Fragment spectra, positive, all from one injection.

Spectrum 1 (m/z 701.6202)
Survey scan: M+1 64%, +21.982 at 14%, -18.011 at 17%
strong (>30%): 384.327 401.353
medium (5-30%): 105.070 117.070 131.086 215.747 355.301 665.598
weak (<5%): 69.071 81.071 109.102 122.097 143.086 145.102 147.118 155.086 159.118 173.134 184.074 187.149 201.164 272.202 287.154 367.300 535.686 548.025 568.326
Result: Best ion formula, uncertain: C44H81N2O4+. Class: Fatty Acyls. (p = 0.67). It comes off at 6.5 min.
Peak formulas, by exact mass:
- 105.070: C8H9+
- 117.070: C9H9+
- 131.086: C10H11+
- 145.102: C11H13+
- 355.301: C25H39O+
- 384.327: C26H42NO+
- 401.353: C26H45N2O+
Candidates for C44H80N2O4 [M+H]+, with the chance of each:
- CCCCCCC(O)CCCCCCCCCCC(=O)NCc1cccc(CNC(=O)CCCCCCCCCCC(O)CCCCCC)c1 (0.43)
- none of these (0.57)

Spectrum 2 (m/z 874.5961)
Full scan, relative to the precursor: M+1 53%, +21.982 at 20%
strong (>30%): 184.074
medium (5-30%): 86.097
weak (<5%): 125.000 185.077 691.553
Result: Likely the lipid PC 42:8;O (C50H84NO9P, [M+H]+). (p = 0.83). It comes off at 6.4 min.
Peak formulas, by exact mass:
- 86.097: C5H12N+
- 184.074: C5H15NO4P+

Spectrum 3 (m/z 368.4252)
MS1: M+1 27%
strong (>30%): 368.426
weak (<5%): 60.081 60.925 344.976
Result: Best ion formula, uncertain: C25H54N+. This scan alone may not settle the call. It comes off at 6.2 min.

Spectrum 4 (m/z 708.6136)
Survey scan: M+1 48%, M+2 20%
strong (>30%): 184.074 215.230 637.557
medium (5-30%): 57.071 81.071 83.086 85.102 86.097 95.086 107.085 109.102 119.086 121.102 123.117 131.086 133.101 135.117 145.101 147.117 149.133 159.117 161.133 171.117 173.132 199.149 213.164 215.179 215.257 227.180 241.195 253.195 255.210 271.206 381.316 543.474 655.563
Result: Fragments with one fitting formula: 171.117 C13H15+, 161.133 C12H17+, 159.117 C12H15+, 149.133 C11H17+, 147.117 C11H15+, 145.101 C11H13+, 133.101 C10H13+, 131.086 C10H11+, 123.117 C9H15+, 121.102 C9H13+, 119.086 C9H11+, 109.102 C8H13+, 107.085 C8H11+, 95.086 C7H11+, 86.097 C5H12N+, 85.102 C6H13+, 83.086 C6H11+, 81.071 C6H9+, 57.071 C4H9+. No formula scored well. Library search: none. It comes off at 6.4 min.

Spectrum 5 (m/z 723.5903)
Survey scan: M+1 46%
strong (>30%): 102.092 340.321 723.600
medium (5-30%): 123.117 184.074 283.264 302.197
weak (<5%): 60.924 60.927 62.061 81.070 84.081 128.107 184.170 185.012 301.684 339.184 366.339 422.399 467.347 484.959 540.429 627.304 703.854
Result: Fragments with one fitting formula: 123.117 C9H15+, 102.092 C5H12NO+, 84.081 C5H10N+. Candidate ion formulas, none certain: C42H79N2O7+ (score 0.16, explains 85%). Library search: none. It comes off at 6.1 min.

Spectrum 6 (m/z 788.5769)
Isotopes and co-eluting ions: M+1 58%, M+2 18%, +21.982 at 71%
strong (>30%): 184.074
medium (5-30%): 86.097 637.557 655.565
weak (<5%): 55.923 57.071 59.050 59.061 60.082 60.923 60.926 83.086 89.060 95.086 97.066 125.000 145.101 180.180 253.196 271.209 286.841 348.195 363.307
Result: Best ion formula, uncertain: C43H83NO9P+. It comes off at 6.4 min.
Peak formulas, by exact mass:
- 86.097: C5H12N+
- 184.074: C5H15NO4P+
- 637.557: C36H78O6P+

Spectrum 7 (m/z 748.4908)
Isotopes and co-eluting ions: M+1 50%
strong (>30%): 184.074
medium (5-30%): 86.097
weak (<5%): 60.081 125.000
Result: C42H71NO8P+; most likely C42H70NO8P as [M+H]+. No structure assigned. (p = 0.82). It comes off at 6.4 min.
Peak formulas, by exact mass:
- 86.097: C5H12N+
- 184.074: C5H15NO4P+

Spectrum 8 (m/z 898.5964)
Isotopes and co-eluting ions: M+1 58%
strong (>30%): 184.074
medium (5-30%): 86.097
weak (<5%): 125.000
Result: Likely the lipid PC 44:10;O (C52H84NO9P, [M+H]+). (p = 0.84). It comes off at 6.1 min.
Peak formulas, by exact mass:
- 86.097: C5H12N+
- 184.074: C5H15NO4P+

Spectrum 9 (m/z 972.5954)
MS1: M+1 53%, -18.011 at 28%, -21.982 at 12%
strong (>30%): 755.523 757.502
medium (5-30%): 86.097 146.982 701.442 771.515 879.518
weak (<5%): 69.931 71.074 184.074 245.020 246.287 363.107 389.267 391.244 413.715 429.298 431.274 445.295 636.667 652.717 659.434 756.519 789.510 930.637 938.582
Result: Best ion formula, uncertain: C52H88NNaO12P+. Another ion of the same compound would help confirm this. (p = 0.69). It comes off at 6.1 min.
Peak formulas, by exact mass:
- 86.097: C5H12N+
- 146.982: C2H5NaO4P+

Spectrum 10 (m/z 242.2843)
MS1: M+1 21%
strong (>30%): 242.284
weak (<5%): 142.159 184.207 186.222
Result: [M]+ of C16H36N; best candidate, uncertain: Tetrabutylammonium, CCCC[N+](CCCC)(CCCC)CCCC. Class: Organonitrogen compounds. (p = 0.54). It comes off at 6.1 min.
Peak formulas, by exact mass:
- 142.159: C9H20N+
- 184.207: C12H26N+ loss of C4H10
- 186.222: C12H28N+ loss of C4H8
- 242.284: precursor
Candidates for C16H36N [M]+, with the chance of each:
- Tetrabutylammonium, CCCC[N+](CCCC)(CCCC)CCCC (0.54)
- none of these (0.46)

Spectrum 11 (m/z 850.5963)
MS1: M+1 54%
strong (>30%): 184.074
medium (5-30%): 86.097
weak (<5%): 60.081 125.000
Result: C48H85NO9P+; most likely C48H84NO9P as [M+H]+. No structure assigned. Class: Glycerophospholipids. (p = 0.89). It comes off at 6.5 min.
Peak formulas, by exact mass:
- 86.097: C5H12N+
- 184.074: C5H15NO4P+

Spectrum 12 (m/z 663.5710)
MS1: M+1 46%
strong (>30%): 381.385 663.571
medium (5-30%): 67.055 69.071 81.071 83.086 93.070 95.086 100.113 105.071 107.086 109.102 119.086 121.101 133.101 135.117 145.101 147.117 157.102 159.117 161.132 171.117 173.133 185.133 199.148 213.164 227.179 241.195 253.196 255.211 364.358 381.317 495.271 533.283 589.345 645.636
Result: Fragments with one fitting formula: 173.133 C13H17+, 171.117 C13H15+, 159.117 C12H15+, 157.102 C12H13+, 147.117 C11H15+, 145.101 C11H13+, 135.117 C10H15+, 133.101 C10H13+, 121.101 C9H13+, 119.086 C9H11+, 109.102 C8H13+, 107.086 C8H11+, 105.071 C8H9+, 100.113 C6H14N+, 95.086 C7H11+, 93.070 C7H9+, 83.086 C6H11+, 81.071 C6H9+, 69.071 C5H9+, 67.055 C5H7+. No formula scored well. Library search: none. It comes off at 6.2 min.

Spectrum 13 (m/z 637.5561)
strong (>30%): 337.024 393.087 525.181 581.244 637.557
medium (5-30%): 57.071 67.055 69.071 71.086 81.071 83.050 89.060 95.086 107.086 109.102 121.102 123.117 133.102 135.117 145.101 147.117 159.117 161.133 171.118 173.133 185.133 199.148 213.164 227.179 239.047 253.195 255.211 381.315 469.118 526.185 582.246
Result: Best ion formula, uncertain: C43H73O3+. Another ion of the same compound would help confirm this. Much of the strong signal is not assigned to this ion. The spectrum may be mixed. It comes off at 6.1 min.

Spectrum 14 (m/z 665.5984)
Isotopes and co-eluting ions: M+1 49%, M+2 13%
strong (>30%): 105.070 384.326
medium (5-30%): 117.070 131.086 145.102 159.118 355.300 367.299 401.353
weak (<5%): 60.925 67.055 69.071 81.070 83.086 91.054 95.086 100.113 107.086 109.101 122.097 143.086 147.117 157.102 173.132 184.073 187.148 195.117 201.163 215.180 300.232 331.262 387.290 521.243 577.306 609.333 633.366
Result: Best ion formula, uncertain: C44H77N2O2+. (p = 0.53). It comes off at 6.2 min.
Peak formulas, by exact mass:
- 81.070: C6H9+
- 95.086: C7H11+
- 105.070: C8H9+
- 117.070: C9H9+
- 122.097: C8H12N+
- 131.086: C10H11+
- 143.086: C11H11+
- 145.102: C11H13+
- 159.118: C12H15+
- 173.132: C13H17+
- 187.148: C14H19+
- 355.300: C25H39O+
- 384.326: C26H42NO+
- 401.353: C26H45N2O+
Candidates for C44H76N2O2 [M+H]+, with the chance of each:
- CCCCCCCCC=CCCCCCCCC(=O)NCc1cccc(CNC(=O)CCCCCCCC=CCCCCCCCC)c1 (0.10)
- CCCCCCCCC=CCCCCCCCC(=O)NCc1ccc(CNC(=O)CCCCCCCC=CCCCCCCCC)cc1 (0.05)
- none of these (0.85)

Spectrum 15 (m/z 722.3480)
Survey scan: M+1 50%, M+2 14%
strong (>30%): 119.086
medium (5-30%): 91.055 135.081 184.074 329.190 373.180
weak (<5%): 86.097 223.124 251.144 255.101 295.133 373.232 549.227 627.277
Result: [M+NH4]+ of C47H44O6; best candidate, uncertain: CC(C)(c1ccccc1)c1ccc(OC(=O)Oc2ccc(C(C)(C)c3ccc(OC(=O)Oc4ccc(C(C)(C)c5ccccc5)cc4)cc3)cc2)cc1. (p = 0.56). It comes off at 6.2 min.
Peak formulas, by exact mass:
- 91.055: C7H7+
- 119.086: C9H11+
- 135.081: C9H11O+
- 184.074: C9H12O4+•
- 295.133: C19H19O3+
- 329.190: C24H25O+
- 373.180: C25H25O3+
Candidates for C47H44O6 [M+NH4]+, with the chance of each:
- CC(C)(c1ccccc1)c1ccc(OC(=O)Oc2ccc(C(C)(C)c3ccc(OC(=O)Oc4ccc(C(C)(C)c5ccccc5)cc4)cc3)cc2)cc1 (0.56)
- none of these (0.44)

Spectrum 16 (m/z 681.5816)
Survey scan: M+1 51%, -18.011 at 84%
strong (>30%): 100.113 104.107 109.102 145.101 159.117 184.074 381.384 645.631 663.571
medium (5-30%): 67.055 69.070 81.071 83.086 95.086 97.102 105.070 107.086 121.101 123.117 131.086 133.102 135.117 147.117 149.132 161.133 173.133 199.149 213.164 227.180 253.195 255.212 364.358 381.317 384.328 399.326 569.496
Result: Precursor loses H2O to 663.571. Fragments with one fitting formula: 173.133 C13H17+, 161.133 C12H17+, 159.117 C12H15+, 147.117 C11H15+, 145.101 C11H13+, 135.117 C10H15+, 133.102 C10H13+, 131.086 C10H11+, 123.117 C9H15+, 121.101 C9H13+, 109.102 C8H13+, 107.086 C8H11+, 105.070 C8H9+, 104.107 C5H14NO+, 100.113 C6H14N+, 97.102 C7H13+, 95.086 C7H11+, 83.086 C6H11+, 81.071 C6H9+, 69.070 C5H9+, 67.055 C5H7+. Commonly read as 104.107 (choline), though other structures fit. No formula scored well. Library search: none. It comes off at 6.2 min.

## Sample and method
Sample origin: Danio rerio
Acquired on: Thermo Q Exactive HF-X Orbitrap
Preparation in this study: Whole zebrafish (4 weeks) homogenized in MTBE/methanol/water; upper phase dried, reconstituted in IPA. Reversed-phase C18 UPLC, Q Exactive, positive/negative switching, data-dependent MS/MS; LipidSearch.
Run details: method: reversed phase C18, positive/negative switching, lipidomics; time: 4 weeks; material: muscle; genotype: wild type; chromatography: Reversed phase; ACQUITY UPLC BEH C18 (100 x 2.1mm,1.7um)
Dataset: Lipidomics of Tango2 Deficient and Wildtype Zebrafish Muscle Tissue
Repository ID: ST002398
